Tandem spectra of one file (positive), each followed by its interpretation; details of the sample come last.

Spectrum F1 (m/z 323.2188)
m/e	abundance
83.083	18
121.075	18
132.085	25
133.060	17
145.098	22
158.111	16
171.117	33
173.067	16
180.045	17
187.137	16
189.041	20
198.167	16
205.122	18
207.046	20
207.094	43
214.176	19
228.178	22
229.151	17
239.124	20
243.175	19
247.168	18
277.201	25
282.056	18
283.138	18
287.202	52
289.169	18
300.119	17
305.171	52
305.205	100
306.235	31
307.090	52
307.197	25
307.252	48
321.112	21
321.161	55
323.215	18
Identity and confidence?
Small ions: 121.075 C7H9N2+. Retention time: 5.7 min.

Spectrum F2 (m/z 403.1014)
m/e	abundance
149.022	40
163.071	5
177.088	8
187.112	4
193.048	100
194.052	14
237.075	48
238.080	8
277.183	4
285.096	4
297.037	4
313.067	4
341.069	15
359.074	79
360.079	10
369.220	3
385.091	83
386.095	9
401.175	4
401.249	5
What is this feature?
[M+H]+ of C20H18O9; best candidate, uncertain: O=C(O)c1ccc(C(=O)OCCOC(=O)c2ccc(C(=O)OCCO)cc2)cc1. Estimated probability 0.55. Retention time: 5.7 min.
Ranked candidates for C20H18O9 [M+H]+: O=C(O)c1ccc(C(=O)OCCOC(=O)c2ccc(C(=O)OCCO)cc2)cc1: 55%; O=C(O)c1ccc(C(=O)OCCOCCOC(=O)c2ccc(C(=O)O)cc2)cc1: 3%; other: 42%
Peak assignments: 385.091 = C20H17O8+ loss of H2O; 359.074 = C18H15O8+ loss of C2H4O; 313.067 = C17H13O6+ loss of C3H6O3; 237.075 = C12H13O5+; 193.048 = C10H9O4+; 149.022 = C8H5O3+

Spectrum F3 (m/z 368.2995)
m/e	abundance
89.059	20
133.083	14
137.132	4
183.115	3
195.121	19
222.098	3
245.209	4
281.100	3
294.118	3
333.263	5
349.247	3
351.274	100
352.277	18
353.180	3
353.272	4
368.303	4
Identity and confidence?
Ion formula probably C18H42NO6+. Another ion of the same compound would help confirm this. Retention time: 5.8 min.

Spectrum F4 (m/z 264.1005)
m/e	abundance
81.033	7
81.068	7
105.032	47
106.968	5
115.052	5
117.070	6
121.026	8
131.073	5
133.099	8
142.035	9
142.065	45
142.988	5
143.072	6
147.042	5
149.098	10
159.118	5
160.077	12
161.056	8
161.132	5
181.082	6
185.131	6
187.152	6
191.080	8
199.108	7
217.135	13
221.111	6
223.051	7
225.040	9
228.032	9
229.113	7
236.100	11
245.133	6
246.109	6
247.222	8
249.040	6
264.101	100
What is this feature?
Ion formula probably C17H14NO2+. This scan alone may not settle the call. Retention time: 5.8 min.

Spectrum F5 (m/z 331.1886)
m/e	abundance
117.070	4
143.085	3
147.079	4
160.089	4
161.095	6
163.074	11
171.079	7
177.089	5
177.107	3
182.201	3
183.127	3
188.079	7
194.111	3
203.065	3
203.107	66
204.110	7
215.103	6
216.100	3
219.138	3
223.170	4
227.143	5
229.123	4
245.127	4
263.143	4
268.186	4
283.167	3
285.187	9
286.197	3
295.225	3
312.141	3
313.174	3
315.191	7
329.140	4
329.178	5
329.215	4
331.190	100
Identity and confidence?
Ion formula probably C20H27O4+. Retention time: 5.9 min.

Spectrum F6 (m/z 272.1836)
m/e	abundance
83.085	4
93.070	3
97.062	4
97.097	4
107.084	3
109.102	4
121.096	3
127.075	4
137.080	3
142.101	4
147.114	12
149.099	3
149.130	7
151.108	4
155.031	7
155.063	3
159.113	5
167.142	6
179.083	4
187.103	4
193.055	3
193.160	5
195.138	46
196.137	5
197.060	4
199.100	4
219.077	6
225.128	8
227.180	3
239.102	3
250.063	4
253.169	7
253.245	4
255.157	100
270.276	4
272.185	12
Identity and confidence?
Ion formula probably C14H26NO4+. This scan alone may not settle the call. Estimated probability 0.79. Retention time: 5.9 min.
Peak assignments: 272.185 = C14H26NO4+ precursor; 255.157 = C14H23O4+ loss of NH3; 195.138 = C12H19O2+ loss of C2H7NO2; 167.142 = C11H19O+; 127.075 = C7H11O2+; 83.085 = C6H11+

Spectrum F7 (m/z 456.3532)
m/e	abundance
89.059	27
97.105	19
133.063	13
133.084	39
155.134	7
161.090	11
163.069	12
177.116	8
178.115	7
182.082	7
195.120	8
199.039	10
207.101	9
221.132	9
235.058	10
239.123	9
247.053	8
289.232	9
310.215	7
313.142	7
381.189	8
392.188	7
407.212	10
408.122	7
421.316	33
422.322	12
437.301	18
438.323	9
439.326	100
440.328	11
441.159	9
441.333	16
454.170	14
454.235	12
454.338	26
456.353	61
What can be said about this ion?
Precursor loses NH3 to 439.326. Small ions: 89.059 C4H9O2+. Commonly read as 89.059 (polyethylene glycol unit), though other structures fit. Retention time: 6.0 min.

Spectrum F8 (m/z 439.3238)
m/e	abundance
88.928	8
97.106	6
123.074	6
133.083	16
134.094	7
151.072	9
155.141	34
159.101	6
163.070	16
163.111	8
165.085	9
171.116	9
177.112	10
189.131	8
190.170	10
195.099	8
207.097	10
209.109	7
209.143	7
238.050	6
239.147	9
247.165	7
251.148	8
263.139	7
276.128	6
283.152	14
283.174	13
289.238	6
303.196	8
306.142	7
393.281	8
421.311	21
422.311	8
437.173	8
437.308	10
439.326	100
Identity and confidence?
Precursor loses H2O to 421.311, C2H6O to 393.281. Small ions: 163.111 C11H15O+, 159.101 C8H15O3+. Retention time: 6.0 min.

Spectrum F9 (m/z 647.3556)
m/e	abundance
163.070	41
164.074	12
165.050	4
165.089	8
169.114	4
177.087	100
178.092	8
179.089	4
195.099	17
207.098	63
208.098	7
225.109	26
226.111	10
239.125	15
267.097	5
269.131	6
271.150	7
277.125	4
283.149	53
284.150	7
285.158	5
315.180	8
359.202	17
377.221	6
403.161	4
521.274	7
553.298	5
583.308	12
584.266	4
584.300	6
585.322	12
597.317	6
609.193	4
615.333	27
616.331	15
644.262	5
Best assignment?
C24H47N12O9+; most likely C24H46N12O9 as [M+H]+. No structure assigned. This scan alone may not settle the call. Estimated probability 0.72. Retention time: 6.0 min.
Ranked candidates for C24H46N12O9 [M+H]+: COCN(COC)c1nc(NCOCNc2nc(N(COC)COC)nc(N(COC)COC)n2)nc(N(COC)COC)n1: 40%; other: 60%
Peak assignments: 597.317 = C23H41N12O7+ loss of CH6O2; 521.274 = C18H37N10O8+; 359.202 = C14H27N6O5+; 315.180 = C17H23N4O2+; 283.149 = C11H19N6O3+; 271.150 = C10H19N6O3+; 267.097 = C13H11N6O+; 239.125 = C11H17N3O3+•; 225.109 = C10H15N3O3+•; 207.098 = C8H11N6O+; 195.099 = C9H13N3O2+•; 177.087 = C7H9N6+; 165.050 = C4H9N2O5+; 163.070 = C5H11N2O4+

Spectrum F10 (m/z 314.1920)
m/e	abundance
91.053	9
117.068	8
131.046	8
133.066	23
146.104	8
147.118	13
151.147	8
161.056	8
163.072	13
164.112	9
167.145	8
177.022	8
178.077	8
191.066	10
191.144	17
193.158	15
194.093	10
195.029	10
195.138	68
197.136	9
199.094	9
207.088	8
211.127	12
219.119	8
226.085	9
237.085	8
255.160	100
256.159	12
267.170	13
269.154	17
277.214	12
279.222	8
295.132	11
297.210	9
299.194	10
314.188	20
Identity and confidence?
Small ions: 151.147 C11H19+, 91.053 C7H7+. Retention time: 6.0 min.

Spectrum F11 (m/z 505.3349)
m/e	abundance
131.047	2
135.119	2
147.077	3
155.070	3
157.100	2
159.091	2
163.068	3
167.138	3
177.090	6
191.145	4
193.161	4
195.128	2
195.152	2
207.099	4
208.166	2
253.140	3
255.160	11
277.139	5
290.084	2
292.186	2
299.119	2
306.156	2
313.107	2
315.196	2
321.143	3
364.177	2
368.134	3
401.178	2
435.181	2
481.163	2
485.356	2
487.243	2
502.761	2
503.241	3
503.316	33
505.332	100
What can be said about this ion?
Ion formula probably C24H50NaO9+. Another ion of the same compound would help confirm this. Retention time: 6.0 min.

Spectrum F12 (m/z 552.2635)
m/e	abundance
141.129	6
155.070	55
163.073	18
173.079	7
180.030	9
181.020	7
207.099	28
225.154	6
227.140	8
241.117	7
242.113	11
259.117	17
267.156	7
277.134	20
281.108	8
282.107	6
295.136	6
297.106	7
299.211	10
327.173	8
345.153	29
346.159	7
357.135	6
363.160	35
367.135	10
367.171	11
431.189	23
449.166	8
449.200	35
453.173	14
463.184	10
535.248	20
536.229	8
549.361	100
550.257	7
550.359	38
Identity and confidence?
The ion is C24H42NO13+. Another ion of the same compound would help confirm this. Retention time: 6.0 min.

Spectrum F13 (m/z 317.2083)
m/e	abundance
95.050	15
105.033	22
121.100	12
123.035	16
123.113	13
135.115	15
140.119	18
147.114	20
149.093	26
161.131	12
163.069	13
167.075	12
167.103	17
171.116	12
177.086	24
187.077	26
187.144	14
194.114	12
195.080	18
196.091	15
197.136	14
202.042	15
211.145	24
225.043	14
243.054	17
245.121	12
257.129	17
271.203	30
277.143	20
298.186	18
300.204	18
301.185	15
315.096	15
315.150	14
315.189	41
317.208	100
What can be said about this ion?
Small ions: 121.100 C9H13+. Retention time: 6.0 min.

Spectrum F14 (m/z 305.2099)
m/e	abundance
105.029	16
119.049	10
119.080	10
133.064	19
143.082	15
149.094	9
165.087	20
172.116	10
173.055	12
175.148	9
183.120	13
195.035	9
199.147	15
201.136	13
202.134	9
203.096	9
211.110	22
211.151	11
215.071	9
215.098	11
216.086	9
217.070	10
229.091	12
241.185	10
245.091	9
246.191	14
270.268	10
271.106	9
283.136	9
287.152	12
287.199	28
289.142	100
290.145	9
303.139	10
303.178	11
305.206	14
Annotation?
Ion formula probably C19H29O3+. Much of the strong signal is not assigned to this ion. Retention time: 6.1 min.

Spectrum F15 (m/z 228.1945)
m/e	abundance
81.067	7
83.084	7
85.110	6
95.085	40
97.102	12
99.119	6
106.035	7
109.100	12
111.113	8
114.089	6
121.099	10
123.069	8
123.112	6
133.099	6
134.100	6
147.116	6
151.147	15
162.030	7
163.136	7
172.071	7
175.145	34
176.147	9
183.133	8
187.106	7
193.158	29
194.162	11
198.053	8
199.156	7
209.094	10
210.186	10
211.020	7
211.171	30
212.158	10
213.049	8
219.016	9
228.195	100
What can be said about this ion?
Tentatively 1-(heptan-2-ylamino)cyclopentane-1-carboxylic acid, CCCCCC(C)NC1(C(=O)O)CCCC1 or a related isomer (C13H25NO2, [M+H]+). Retention time: 6.1 min.

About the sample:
Source given for the study: Sediment community
MS platform: maXis
Run details: material: sediment extract; extract: ethyl acetate; method: maXis
Dataset: Standards and Controls Relating to Belizean Sediment Metabolome Analysis
